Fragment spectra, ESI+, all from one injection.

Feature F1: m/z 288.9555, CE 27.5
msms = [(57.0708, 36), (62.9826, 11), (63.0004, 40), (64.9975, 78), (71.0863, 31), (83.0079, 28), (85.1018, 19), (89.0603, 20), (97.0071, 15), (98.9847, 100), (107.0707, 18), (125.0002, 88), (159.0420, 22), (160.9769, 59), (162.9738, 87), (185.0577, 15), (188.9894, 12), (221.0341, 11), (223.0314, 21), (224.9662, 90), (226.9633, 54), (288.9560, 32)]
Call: Low-mass fragments fit 85.1018 C6H13+, 71.0863 C5H11+. No formula scored well. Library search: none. The spectrum may be mixed. tR 1940 s.

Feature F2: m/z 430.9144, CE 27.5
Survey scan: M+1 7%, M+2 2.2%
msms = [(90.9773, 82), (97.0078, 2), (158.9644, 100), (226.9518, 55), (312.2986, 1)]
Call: Reads as salt cluster ion (C6H6O12Na7+). tR 1940 s.

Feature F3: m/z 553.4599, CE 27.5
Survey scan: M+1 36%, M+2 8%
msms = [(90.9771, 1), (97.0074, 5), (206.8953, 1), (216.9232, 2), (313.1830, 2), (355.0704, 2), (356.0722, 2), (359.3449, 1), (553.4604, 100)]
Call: Composition C35H62NaO3+; not identified further. This ion alone may not settle the call. tR 1941 s.

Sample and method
Source: Homo sapiens
MS platform: Thermo Q Exactive Orbitrap
Treatment: adipogenic differentiation cocktail
Method: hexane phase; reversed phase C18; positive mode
Strain: TERT-hWA
Material: Adipocyte spheroids
Time: day 19
Extract: hexane phase
Data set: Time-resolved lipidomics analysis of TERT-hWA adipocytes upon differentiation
